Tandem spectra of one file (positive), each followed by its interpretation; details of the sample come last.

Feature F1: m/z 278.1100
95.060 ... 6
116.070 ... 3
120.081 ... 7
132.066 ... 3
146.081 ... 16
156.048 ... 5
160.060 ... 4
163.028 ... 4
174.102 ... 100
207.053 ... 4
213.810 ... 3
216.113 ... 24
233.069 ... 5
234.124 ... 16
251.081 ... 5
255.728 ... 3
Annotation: Low-mass fragments fit 120.081 C8H10N+, 95.060 C5H7N2+. tR 0.6 min.

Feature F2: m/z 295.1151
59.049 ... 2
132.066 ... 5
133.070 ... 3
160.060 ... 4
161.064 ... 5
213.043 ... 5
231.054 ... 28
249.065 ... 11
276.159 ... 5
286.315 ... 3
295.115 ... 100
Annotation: Low-mass fragments fit 160.060 C6H10NO4+, 132.066 C5H10NO3+, 59.049 C3H7O+. tR 2.7 min.

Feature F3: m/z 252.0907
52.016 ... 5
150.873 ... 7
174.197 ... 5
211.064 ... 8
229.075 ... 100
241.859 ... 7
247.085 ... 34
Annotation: Reads as metal adduct ion. tR 3.2 min.

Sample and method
Organism: Homo sapiens
MS platform: Q Exactive
Preparation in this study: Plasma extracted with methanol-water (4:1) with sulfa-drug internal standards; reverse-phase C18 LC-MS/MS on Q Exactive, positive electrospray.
Run details: method: C18 positive mode Q Exactive; material: blood plasma; extract: methanol-water (4:1); clinical group: sleep deprivation; time: Visit1; sampling clock time: 11:15
Data set: ONR Primary - Human-Plasma
Keywords: GNPS, metabolomics, sleep, humans
